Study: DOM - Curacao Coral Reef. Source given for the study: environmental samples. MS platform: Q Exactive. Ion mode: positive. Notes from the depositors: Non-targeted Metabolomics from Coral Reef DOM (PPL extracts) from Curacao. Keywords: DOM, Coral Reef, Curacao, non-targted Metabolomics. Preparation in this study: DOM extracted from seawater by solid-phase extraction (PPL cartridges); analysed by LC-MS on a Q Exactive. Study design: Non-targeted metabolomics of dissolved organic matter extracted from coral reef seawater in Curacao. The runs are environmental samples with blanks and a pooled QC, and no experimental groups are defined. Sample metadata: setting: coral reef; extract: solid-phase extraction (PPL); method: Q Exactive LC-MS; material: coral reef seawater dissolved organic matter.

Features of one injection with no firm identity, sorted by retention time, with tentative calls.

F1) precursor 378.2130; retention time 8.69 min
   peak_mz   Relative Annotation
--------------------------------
    79.054      0.159    C6H7+
    85.028      0.054  C4H5O2+
    93.070      0.254    C7H9+
   107.086      0.055   C8H11+
   117.070      0.044    C9H9+
   119.086      0.045   C9H11+
   121.065      0.083   C8H9O+
   121.101      0.445   C9H13+
   135.080      0.289  C9H11O+
   139.075      0.101 C8H11O2+
   153.091      0.183 C9H13O2+
   159.065      0.052 C7H11O4+
   163.075      0.212 C10H11O2+
   181.086      1.000 C10H13O3+
   195.102      0.196 C11H15O3+
   199.096      0.166 C10H15O4+
   213.112      0.501 C11H17O4+
   227.127      0.105 C12H19O4+
   245.135      0.046
   301.167      0.044
   343.188      0.046
   361.162      0.076
Assignment: Ion C17H32NO8+, likely [M+NH4]+ of C17H28O8; structure open. Class: Carboxylic acids and derivatives. This scan alone may not settle the call. (p = 0.92).
Candidates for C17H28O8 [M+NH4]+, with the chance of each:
  4,6,8-triacetyloxynonan-2-yl acetate, CC(=O)OC(C)CC(CC(CC(C)OC(C)=O)OC(C)=O)OC(C)=O: 0.19
  [5-acetyloxy-3,3-bis(2-acetyloxyethyl)pentyl] acetate, CC(=O)OCCC(CCOC(C)=O)(CCOC(C)=O)CCOC(C)=O: 0.13
  [(2R,3R,4R,5S)-3,4,5-triacetyloxynonan-2-yl] acetate, CCCCC(OC(C)=O)C(OC(C)=O)C(OC(C)=O)C(C)OC(C)=O: 0.05
  none of these: 0.63

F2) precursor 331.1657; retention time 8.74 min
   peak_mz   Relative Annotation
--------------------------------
    93.070      0.042    C7H9+
    95.086      0.062   C7H11+
   107.086      0.043   C8H11+
   109.101      0.052   C8H13+
   119.086      0.049   C9H11+
   123.081      0.055  C8H11O+
   133.102      0.054  C10H13+
   145.102      0.040  C11H13+
   157.101      0.046  C12H13+
   166.087      0.075 C9H12NO2+
   187.111      0.040 C13H15O+
   211.112      0.051 C15H15O+
   229.134      1.000 C14H17N2O+
   255.151      0.075
   257.129      0.281 C15H17N2O2+
   267.175      0.045
   271.145      0.325 C16H19N2O2+
   285.185      0.079
   299.139      0.189 C17H19N2O3+
   303.170      0.567 C17H23N2O3+
   313.148      0.064
   313.180      0.083
Assignment: Ion C18H23N2O4+, likely [M+H]+ of C18H22N2O4; structure open. (p = 0.73).
Candidates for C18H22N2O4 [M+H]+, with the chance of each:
  CCC1=C(C)C(=O)NC1=Cc1[nH]c(C=O)c(CCC(=O)OC)c1C: 0.22
  CCC1=C(C)C(=Cc2[nH]c(C=O)c(CCC(=O)OC)c2C)NC1=O: 0.11
  none of these: 0.67

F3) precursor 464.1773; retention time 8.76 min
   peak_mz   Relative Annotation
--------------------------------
    81.070      0.137    C6H9+
    83.049      0.128   C5H7O+
    91.055      0.229    C7H7+
    93.070      0.136    C7H9+
    95.049      0.158   C6H7O+
    95.086      0.131   C7H11+
   107.086      0.135   C8H11+
   109.101      0.129   C8H13+
   111.044      0.130  C6H7O2+
   113.023      0.249  C5H5O3+
   119.086      0.141   C9H11+
   121.065      0.124   C8H9O+
   121.101      0.170   C9H13+
   125.060      0.126  C7H9O2+
   131.086      0.136  C10H11+
   133.101      0.125  C10H13+
   135.081      0.132  C9H11O+
   159.066      1.000 C7H11O4+
   171.117      0.124  C13H15+
   229.071      0.864 C10H13O6+
   387.131      0.458
   429.229      0.177
Assignment: Ion C19H30NO12+, likely [M+NH4]+ of C19H26O12; structure open. This scan alone may not settle the call. (p = 0.90)

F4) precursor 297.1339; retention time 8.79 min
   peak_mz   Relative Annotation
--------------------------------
    81.070      0.214    C6H9+
    93.070      0.260    C7H9+
    95.086      0.239   C7H11+
   107.086      0.288   C8H11+
   125.096      0.431  C8H13O+
   133.101      0.235  C10H13+
   145.101      0.221  C11H13+
   151.111      0.214 C10H15O+
   159.117      0.216  C12H15+
   161.096      0.269 C11H13O+
   173.060      0.866
   177.091      0.216 C11H13O2+
   188.083      0.240 C12H12O2+•
   189.091      0.389 C12H13O2+
   205.086      0.704 C12H13O3+
   219.139      0.224 C14H19O2+
   219.174      0.411
   221.118      0.457 C13H17O3+
   237.112      1.000 C13H17O4+
   247.169      0.447
   265.106      0.342
   279.118      0.260
Assignment: Ion C15H21O6+, likely [M+H]+ of C15H20O6; structure open. (p = 0.81)

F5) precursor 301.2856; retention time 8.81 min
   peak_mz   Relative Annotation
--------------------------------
    81.070      0.040    C6H9+
    93.070      0.032
    95.086      0.050   C7H11+
   107.085      0.034
   109.101      0.044   C8H13+
   121.101      0.039
   133.101      0.034
   149.096      0.032
   240.232      1.000 C15H30NO+
   241.122      0.036
   283.169      0.033
   301.289      0.154
Assignment: Ion C17H37N2O2+, likely [M+H]+ of C17H36N2O2; structure open. (p = 0.81).
Candidates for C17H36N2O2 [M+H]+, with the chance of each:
  lauramidopropyl dimethylamine oxide, CCCCCCCCCCCC(=O)NCCC[N+](C)(C)[O-]: 0.21
  none of these: 0.79

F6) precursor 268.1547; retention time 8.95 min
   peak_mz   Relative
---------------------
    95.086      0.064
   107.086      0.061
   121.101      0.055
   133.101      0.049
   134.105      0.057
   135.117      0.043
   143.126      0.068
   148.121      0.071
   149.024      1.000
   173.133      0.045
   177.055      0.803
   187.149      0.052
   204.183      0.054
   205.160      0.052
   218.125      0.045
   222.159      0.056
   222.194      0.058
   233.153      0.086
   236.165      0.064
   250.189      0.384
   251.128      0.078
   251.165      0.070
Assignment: Ion C14H22NO4+, likely [M+NH4]+ of C14H18O4; structure open. Some main peaks are unassigned, so the spectrum may be mixed.

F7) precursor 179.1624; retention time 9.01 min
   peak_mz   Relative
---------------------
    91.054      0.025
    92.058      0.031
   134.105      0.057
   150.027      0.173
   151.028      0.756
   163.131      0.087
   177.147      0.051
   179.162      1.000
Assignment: Composition C12H20N+; not identified further. What was isolated is the M+1 isotope of that ion.

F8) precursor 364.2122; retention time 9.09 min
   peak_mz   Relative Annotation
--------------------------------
    79.054      0.165    C6H7+
    81.070      0.275    C6H9+
    93.070      0.213    C7H9+
    95.086      0.437   C7H11+
   105.070      0.151    C8H9+
   106.065      0.251   C7H8N+
   107.086      0.267   C8H11+
   111.081      0.179  C7H11O+
   121.101      0.186   C9H13+
   122.060      0.150  C7H8NO+
   159.065      0.311 C7H11O4+
   172.956      0.237
   184.112      0.182 C13H14N+
   212.143      0.250 C15H18N+
   230.154      0.144 C15H20NO+
   276.160      0.289 C16H22NO3+
   287.148      0.162
   329.176      0.153 C20H25O4+
   330.206      0.120
   332.222      0.937
   347.183      0.126
   364.213      1.000 C20H30NO5+ precursor
Assignment: Composition C20H30NO5+; not identified further. (p = 0.99)

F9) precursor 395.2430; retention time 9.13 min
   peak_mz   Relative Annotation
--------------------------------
    75.000      0.472
    81.070      0.381    C6H9+
    93.070      0.419    C7H9+
    95.086      0.489   C7H11+
   105.070      0.432    C8H9+
   107.086      0.654   C8H11+
   109.101      0.531   C8H13+
   119.086      0.395   C9H11+
   121.101      0.408   C9H13+
   125.096      0.490  C8H13O+
   135.117      0.312  C10H15+
   137.096      0.423  C9H13O+
   145.101      0.517  C11H13+
   147.117      1.000  C11H15+
   153.091      0.311 C9H13O2+
   163.112      0.800 C11H15O+
   165.128      0.537 C11H17O+
   171.101      0.318 C9H15O3+
   181.122      0.393 C11H17O2+
   202.912      0.934
   213.163      0.247  C16H21+
   299.201      0.339 C20H27O2+
Assignment: Ion C22H35O6+, likely [M+H]+ of C22H34O6; structure open. (p = 0.88)

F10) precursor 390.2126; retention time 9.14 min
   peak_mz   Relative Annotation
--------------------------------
    81.070      0.047    C6H9+
    83.049      0.107   C5H7O+
    93.070      0.062    C7H9+
    95.086      0.071   C7H11+
   101.060      0.120  C5H9O2+
   105.070      0.046    C8H9+
   107.086      0.042   C8H11+
   109.065      0.041   C7H9O+
   111.044      0.405  C6H7O2+
   111.117      0.114   C8H15+
   119.049      0.066   C8H7O+
   129.055      0.167  C6H9O3+
   133.101      0.045  C10H13+
   151.075      0.039
   169.086      0.150 C9H13O3+
   187.097      0.854 C9H15O4+
   192.138      0.191 C12H18NO+
   221.117      0.044
   227.127      0.129 C12H19O4+
   245.138      0.067 C12H21O5+
   355.190      0.068
   373.186      1.000 C18H29O8+
Assignment: Composition C18H32NO8+; not identified further. This scan alone may not settle the call. (p = 0.97)

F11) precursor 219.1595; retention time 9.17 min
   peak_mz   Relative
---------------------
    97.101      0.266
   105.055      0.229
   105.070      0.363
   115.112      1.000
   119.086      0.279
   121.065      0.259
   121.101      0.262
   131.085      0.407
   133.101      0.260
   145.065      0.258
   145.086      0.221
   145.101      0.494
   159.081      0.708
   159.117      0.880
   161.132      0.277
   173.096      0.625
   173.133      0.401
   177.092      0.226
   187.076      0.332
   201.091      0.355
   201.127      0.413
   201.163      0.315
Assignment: Ion C11H23O4+, likely [M+H]+ of C11H22O4; structure open.

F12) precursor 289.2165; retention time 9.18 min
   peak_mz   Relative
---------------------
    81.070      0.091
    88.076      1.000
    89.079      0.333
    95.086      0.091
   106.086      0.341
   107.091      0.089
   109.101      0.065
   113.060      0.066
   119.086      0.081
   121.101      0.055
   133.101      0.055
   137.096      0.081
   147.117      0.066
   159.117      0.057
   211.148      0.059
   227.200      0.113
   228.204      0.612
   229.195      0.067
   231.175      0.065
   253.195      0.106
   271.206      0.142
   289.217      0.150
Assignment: Tentative composition C19H29O2+. Some main peaks are unassigned, so the spectrum may be mixed.

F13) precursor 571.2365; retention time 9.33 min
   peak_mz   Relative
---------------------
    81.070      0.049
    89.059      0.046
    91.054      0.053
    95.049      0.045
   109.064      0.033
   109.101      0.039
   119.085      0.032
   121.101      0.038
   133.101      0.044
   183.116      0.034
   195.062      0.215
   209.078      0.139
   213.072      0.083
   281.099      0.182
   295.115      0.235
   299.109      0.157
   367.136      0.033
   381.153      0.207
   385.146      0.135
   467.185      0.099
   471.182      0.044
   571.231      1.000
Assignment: Fragments with one fitting formula: 133.101 C10H13+, 121.101 C9H13+, 119.085 C9H11+, 95.049 C6H7O+, 91.054 C7H7+, 89.059 C4H9O2+, 81.070 C6H9+. Commonly read as 91.054 (benzyl or tropylium), 89.059 (polyethylene glycol unit), though other structures fit.

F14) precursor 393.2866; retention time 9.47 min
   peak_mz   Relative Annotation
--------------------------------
    95.086      0.035
   107.086      0.032
   111.044      0.124  C6H7O2+
   112.047      0.047
   115.075      0.066 C6H11O2+
   119.085      0.030
   123.081      0.033
   129.055      0.052  C6H9O3+
   143.070      0.093 C7H11O3+
   144.074      0.047
   161.081      0.071
   162.084      0.048
   215.128      0.103
   216.131      0.151
   293.186      0.045 C16H25N2O3+
   302.186      0.050
   351.056      0.038
   376.260      1.000 C21H34N3O3+
Assignment: Tentative composition C21H37N4O3+. This ion alone may not settle the call. (p = 0.66)

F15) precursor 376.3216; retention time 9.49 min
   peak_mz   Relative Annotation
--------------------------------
    81.070      0.061    C6H9+
    83.049      0.036   C5H7O+
    93.070      0.033    C7H9+
    95.086      0.056   C7H11+
    97.065      0.077   C6H9O+
    98.060      0.188  C5H8NO+
   107.085      0.046   C8H11+
   109.101      0.055   C8H13+
   111.044      0.045  C6H7O2+
   115.075      0.131 C6H11O2+
   116.071      0.485 C5H10NO2+
   121.101      0.047   C9H13+
   123.117      0.037   C9H15+
   125.060      0.131  C7H9O2+
   135.117      0.047  C10H15+
   143.071      0.034
   149.132      0.040  C11H17+
   157.086      0.589
   205.195      0.030  C15H25+
   306.243      0.043 C19H32NO2+
   308.258      0.180 C19H34NO2+
   376.321      1.000 C24H42NO2+ precursor
Assignment: Tentative composition C24H42NO2+. (p = 0.72)

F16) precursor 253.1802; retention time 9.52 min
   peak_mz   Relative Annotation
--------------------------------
    81.070      0.110    C6H9+
    93.070      0.100    C7H9+
    95.049      0.125   C6H7O+
    95.086      0.143   C7H11+
   105.034      0.908   C7H5O+
   105.070      0.089    C8H9+
   107.086      0.118   C8H11+
   109.101      0.101   C8H13+
   119.086      0.153   C9H11+
   121.101      0.101   C9H13+
   123.080      0.102  C8H11O+
   133.101      0.142  C10H13+
   147.117      0.104  C11H15+
   163.075      1.000
   175.148      0.116  C13H19+
   179.107      0.131 C11H15O2+
   193.123      0.094 C12H17O2+
   197.117      0.374 C11H17O3+
   221.118      0.100
   225.148      0.278 C13H21O3+
   235.169      0.121 C15H23O2+
   253.181      0.300 C15H25O3+ precursor
Assignment: Ion C15H25O3+, likely [M+H]+ of C15H24O3; structure open. (p = 0.88)

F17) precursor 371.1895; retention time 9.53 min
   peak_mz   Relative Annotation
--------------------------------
    81.070      0.093    C6H9+
    85.101      0.069   C6H13+
    95.086      0.089   C7H11+
   107.086      0.092   C8H11+
   109.101      0.080   C8H13+
   119.086      0.072   C9H11+
   131.086      0.099  C10H11+
   135.080      0.065  C9H11O+
   145.101      0.117  C11H13+
   159.117      0.073  C12H15+
   171.011      0.220 C7H7O3S+
   173.133      0.065  C13H17+
   174.953      0.093
   185.027      1.000 C8H9O3S+
   199.042      0.298 C9H11O3S+
   213.058      0.129 C10H13O3S+
   218.979      0.309
   219.982      0.561
   227.073      0.071 C11H15O3S+
   255.105      0.066 C13H19O3S+
   357.173      0.389 C18H29O5S+
   371.185      0.264 C19H31O5S+ precursor
Assignment: Ion C19H31O5S+, likely [M+H]+ of C19H30O5S; structure open. (p = 0.83)

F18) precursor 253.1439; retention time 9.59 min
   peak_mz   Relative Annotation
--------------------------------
    95.049      0.055   C6H7O+
   109.101      0.033
   137.060      0.276  C8H9O2+
   165.055      0.099  C9H9O3+
   179.107      1.000 C11H15O2+
   195.138      0.057 C12H19O2+
   221.118      0.129 C13H17O3+
   253.142      0.091 C14H21O4+ precursor
Assignment: Ion C14H21O4+, likely [M+H]+ of C14H20O4; structure open. (p = 0.89)

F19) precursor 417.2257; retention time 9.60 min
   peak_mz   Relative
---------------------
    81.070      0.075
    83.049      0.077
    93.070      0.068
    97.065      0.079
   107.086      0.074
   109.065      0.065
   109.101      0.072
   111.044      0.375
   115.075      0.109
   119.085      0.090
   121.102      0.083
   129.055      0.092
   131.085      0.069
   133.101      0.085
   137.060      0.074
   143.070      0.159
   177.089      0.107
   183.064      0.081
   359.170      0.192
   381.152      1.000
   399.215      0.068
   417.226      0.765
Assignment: Ion C22H34NaO6+, likely [M+Na]+ of C22H34O6; structure open.

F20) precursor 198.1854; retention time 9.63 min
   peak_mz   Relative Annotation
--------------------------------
    79.054      0.010
    81.070      0.020    C6H9+
    83.049      0.013   C5H7O+
    83.086      0.038   C6H11+
    88.076      0.015 C4H10NO+
    91.054      0.015    C7H7+
    93.070      0.032    C7H9+
    95.086      0.031   C7H11+
    97.065      0.035   C6H9O+
   100.076      0.053 C5H10NO+
   107.086      0.035   C8H11+
   109.101      0.016   C8H13+
   111.080      0.015  C7H11O+
   111.117      0.047   C8H15+
   114.091      0.307 C6H12NO+
   128.107      0.223 C7H14NO+
   135.117      0.059  C10H15+
   142.123      0.146 C8H16NO+
   153.127      0.023 C10H17O+
   156.138      0.038 C9H18NO+
   156.175      0.012
   198.185      1.000 C12H24NO+ precursor
Assignment: A weak lead: FA 10:1 amide of dimethylamine, C12H23NO, [M+H]+. (p = 0.55)

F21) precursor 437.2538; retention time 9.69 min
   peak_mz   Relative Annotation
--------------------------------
    95.086      0.097   C7H11+
   105.070      0.090    C8H9+
   107.086      0.174   C8H11+
   109.101      0.526   C8H13+
   119.085      0.103   C9H11+
   121.101      0.083   C9H13+
   135.117      0.408  C10H15+
   137.096      0.259  C9H13O+
   145.101      0.235  C11H13+
   147.117      0.666  C11H15+
   163.112      0.481 C11H15O+
   165.127      1.000 C11H17O+
   181.122      0.165 C11H17O2+
   213.164      0.132  C16H21+
   231.174      0.120 C16H23O+
   239.143      0.110 C17H19O+
   257.154      0.177 C17H21O2+
   271.206      0.195 C19H27O+
   289.216      0.154 C19H29O2+
   299.201      0.234 C20H27O2+
   317.211      0.350 C20H29O3+
   335.222      0.260 C20H31O4+
Assignment: Ion C24H37O7+, likely [M+H]+ of C24H36O7; structure open. (p = 0.71)

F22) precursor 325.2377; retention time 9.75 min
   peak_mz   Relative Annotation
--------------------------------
    95.084      0.076
   107.086      0.109   C8H11+
   109.101      0.079   C8H13+
   121.101      0.075   C9H13+
   127.075      0.070 C7H11O2+
   135.117      0.068  C10H15+
   149.096      0.089 C10H13O+
   151.112      0.142 C10H15O+
   163.112      0.158 C11H15O+
   191.107      0.073
   209.117      1.000 C12H17O3+
   237.112      0.615
   247.206      0.152 C17H27O+
   251.128      0.067
   265.180      0.199 C16H25O3+
   269.138      0.123
   275.201      0.895 C18H27O2+
   279.196      0.174 C17H27O3+
   293.176      0.113
   293.212      0.136
   307.192      0.295
   307.228      0.586
Assignment: Ion C19H33O4+, likely [M+H]+ of C19H32O4; structure open. (p = 0.85)
